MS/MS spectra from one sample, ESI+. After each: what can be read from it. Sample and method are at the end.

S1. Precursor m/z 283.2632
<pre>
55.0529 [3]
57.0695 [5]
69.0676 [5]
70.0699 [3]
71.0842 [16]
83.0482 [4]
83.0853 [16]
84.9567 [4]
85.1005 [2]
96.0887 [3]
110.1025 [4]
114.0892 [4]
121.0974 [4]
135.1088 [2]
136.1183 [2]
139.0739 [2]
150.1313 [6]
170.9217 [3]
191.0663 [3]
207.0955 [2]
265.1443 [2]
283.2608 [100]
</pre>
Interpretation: Tentative composition C18H35O2+. It comes off at 963 s.

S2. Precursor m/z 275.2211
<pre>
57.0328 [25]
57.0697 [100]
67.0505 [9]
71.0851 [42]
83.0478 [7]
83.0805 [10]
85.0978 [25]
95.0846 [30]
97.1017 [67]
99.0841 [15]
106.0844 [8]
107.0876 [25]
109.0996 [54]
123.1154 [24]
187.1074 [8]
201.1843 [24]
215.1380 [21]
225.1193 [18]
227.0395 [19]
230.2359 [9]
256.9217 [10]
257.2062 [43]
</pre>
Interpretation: Probably MG 12:0, C15H30O4, as [M+H]+. It comes off at 976 s.
Peak assignments: 201.1843 C12H25O2+ (loss of C3H6O2) | 123.1154 C9H15+ (loss of C6H16O4) | 109.0996 C8H13+ (loss of C7H18O4) | 97.1017 C7H13+ (loss of C8H18O4) | 95.0846 C7H11+ (loss of C8H20O4) | 83.0478 C5H7O+ (loss of C10H24O3) | 71.0851 C5H11+ | 57.0697 C4H9+ | 57.0328 C3H5O+

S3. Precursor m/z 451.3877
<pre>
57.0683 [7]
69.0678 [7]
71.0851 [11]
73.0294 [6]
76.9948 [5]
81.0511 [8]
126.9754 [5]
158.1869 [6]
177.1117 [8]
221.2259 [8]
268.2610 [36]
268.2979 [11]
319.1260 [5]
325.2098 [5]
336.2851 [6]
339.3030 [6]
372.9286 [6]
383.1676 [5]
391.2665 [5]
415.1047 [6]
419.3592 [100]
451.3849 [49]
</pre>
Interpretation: Tentative composition C27H51N2O3+. It comes off at 977 s.
Ranked candidates for C27H50N2O3 [M+H]+: CCCCCCCCCCCCC1CC(=O)N(C2CC(C)(C)N(COC)C(C)(C)C2)C1=O, p=0.11 | other, p=0.89
Peak assignments: 451.3849 precursor | 419.3592 C26H47N2O2+ (loss of CH4O) | 339.3030 C25H39+ (loss of C2H12N2O3) | 268.2979 C18H38N+ (loss of C9H13NO3) | 268.2610 C17H34NO+ (loss of C10H17NO2) | 221.2259 C16H29+ | 71.0851 C5H11+

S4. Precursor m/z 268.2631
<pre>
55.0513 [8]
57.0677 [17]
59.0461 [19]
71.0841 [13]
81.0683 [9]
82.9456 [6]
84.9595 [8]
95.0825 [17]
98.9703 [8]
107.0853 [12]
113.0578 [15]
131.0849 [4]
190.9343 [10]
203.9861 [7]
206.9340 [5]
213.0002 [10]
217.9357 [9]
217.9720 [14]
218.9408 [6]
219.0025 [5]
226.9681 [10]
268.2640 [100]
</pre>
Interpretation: Not annotated. It comes off at 980 s.

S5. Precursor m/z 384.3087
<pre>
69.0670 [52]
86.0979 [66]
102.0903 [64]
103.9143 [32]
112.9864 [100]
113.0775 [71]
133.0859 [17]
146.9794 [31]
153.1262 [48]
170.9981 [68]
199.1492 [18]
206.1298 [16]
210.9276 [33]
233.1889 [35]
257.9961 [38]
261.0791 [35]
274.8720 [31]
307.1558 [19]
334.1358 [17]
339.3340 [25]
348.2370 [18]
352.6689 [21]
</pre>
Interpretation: Tentative composition C22H42NO4+. Much of the strong signal is not assigned to this ion. It comes off at 986 s.

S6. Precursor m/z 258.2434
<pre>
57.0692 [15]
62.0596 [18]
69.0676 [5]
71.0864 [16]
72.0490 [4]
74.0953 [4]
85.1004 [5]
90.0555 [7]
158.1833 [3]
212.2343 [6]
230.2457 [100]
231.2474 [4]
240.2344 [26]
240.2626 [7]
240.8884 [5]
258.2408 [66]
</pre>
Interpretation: Ranked ion formulas (unconfirmed): C15H32NO2+ (score 0.56, explains 44%). Top candidate: [M+H]+ of C15H31NO2. Under C15H32NO2+: main product ions: 230.2457 C14H32NO+, 90.0555 C3H8NO2+, 85.1004 C6H13+, 74.0953 C4H12N+, 62.0596 C2H8NO+, 57.0692 C4H9+. It comes off at 989 s.

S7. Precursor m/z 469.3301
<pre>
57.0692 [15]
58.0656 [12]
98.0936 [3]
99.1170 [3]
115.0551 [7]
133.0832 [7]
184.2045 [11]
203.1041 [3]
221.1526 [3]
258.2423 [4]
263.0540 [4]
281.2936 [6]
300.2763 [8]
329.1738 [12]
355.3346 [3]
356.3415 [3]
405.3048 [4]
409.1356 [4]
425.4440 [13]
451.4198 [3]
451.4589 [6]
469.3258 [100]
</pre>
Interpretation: Tentative composition C30H45O4+. It comes off at 997 s.

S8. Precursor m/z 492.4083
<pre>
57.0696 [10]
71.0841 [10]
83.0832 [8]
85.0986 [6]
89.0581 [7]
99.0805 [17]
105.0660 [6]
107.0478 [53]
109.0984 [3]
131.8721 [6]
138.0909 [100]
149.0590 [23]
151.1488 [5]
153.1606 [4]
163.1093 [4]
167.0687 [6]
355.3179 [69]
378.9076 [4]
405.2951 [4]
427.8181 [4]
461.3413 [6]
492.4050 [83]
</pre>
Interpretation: Unassigned. It comes off at 999 s.

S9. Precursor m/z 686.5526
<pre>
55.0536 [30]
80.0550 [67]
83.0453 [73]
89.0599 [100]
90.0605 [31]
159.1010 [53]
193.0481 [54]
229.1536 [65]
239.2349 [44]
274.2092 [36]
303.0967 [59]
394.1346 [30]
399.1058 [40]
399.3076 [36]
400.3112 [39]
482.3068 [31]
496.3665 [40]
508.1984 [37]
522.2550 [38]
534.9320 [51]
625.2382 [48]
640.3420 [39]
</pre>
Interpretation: Unassigned. It comes off at 1003 s.

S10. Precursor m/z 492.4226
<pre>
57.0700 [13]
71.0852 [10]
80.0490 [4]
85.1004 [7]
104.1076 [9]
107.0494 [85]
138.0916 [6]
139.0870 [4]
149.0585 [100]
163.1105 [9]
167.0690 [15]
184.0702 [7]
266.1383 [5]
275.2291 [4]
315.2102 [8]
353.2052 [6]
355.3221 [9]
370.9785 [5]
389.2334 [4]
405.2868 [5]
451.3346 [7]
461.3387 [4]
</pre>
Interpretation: Unknown. It comes off at 1004 s.

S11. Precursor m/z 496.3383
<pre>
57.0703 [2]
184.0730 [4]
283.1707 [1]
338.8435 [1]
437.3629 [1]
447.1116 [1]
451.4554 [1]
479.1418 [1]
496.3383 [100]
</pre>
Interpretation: Tentative composition C24H51NO7P+. It comes off at 1009 s.
Peak assignments: 496.3383 precursor | 184.0730 C5H15NO4P+ | 57.0703 C4H9+

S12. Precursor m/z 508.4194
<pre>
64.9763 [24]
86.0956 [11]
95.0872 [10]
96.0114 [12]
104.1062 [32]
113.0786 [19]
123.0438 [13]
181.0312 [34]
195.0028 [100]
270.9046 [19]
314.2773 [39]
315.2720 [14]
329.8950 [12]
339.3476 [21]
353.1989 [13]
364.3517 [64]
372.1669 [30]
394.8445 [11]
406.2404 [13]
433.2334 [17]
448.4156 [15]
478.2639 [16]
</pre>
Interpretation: No confident match or formula. It comes off at 1012 s.

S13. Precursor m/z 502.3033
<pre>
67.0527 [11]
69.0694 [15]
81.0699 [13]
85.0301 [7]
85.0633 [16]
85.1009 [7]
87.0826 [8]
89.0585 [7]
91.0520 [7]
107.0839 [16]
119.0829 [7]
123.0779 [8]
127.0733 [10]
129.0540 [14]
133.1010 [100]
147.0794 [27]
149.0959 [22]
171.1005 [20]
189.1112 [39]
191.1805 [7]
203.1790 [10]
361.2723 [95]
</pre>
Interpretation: Not annotated. It comes off at 1020 s.

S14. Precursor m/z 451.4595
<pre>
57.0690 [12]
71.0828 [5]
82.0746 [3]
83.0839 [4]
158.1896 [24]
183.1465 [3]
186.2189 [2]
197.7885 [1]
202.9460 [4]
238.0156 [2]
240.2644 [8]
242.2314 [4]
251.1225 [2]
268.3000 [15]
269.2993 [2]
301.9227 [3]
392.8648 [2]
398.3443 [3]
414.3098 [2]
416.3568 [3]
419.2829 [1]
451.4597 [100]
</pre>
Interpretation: Ranked ion formulas (unconfirmed): C29H59N2O+ (score 0.13, explains 29%). It comes off at 1024 s.

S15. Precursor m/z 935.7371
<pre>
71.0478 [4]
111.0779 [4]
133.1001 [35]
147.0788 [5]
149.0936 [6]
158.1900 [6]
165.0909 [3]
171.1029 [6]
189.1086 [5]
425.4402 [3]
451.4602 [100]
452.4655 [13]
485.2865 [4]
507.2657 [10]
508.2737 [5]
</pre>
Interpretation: Unassigned. It comes off at 1027 s.

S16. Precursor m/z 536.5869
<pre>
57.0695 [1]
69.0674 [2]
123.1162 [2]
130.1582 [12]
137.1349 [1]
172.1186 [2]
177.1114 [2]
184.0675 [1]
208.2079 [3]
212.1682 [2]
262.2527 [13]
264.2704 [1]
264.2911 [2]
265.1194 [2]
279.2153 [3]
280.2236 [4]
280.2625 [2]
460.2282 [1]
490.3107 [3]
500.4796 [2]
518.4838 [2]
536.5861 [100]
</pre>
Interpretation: Not annotated. It comes off at 1037 s.

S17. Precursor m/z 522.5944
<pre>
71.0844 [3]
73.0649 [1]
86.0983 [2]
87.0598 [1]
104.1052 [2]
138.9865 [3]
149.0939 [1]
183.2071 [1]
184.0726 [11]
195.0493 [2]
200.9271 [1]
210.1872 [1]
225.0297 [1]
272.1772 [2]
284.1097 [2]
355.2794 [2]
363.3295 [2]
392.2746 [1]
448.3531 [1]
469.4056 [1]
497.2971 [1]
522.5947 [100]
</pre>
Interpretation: No annotation. It comes off at 1041 s.

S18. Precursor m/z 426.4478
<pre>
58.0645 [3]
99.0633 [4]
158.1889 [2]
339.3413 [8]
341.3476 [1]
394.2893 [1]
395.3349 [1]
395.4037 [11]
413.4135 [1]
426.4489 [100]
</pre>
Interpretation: Precursor loses CH5N to 395.4037. It comes off at 1043 s.

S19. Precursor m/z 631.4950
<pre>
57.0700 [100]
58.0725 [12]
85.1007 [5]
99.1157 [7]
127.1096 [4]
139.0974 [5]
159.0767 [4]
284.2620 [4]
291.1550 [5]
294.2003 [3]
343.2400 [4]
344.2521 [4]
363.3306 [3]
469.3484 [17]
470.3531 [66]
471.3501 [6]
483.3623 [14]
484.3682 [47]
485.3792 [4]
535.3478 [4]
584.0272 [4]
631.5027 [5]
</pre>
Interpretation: No confident match or formula. It comes off at 1047 s.

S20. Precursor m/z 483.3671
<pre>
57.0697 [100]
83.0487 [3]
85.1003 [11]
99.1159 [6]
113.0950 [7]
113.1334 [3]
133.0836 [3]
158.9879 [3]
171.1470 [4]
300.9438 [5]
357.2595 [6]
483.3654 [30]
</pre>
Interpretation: Tentative composition C28H51O6+. May be an in-source fragment. It comes off at 1051 s.
Peak assignments: 483.3654 precursor | 357.2595 C20H37O5+ (loss of C8H14O) | 113.0950 C7H13O+ | 99.1159 C7H15+ | 85.1003 C6H13+ | 57.0697 C4H9+

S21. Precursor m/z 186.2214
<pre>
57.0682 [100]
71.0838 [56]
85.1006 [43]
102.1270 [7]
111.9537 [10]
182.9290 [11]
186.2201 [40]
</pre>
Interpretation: Tentative composition C12H28N+. May be an in-source fragment. Much of the strong signal is not assigned to this ion. It comes off at 1052 s.

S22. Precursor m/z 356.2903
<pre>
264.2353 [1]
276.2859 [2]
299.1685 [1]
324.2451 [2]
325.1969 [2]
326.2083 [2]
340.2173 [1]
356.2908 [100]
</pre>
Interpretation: Composition C22H39NNaO+; not identified further. Another ion of the same compound would help confirm this. It comes off at 1052 s.

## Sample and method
Source: Mus musculus
Acquired on: 6545 Q-TOF LC/MS
Treatment: sham (no EV treatment)
Extract: chloroform-methanol-water (1:3:1)
Health: ARDS model
Latitude and longitude as deposited: 40.00 N, 83.02 W
Material: bronchoalveolar lavage fluid
Project: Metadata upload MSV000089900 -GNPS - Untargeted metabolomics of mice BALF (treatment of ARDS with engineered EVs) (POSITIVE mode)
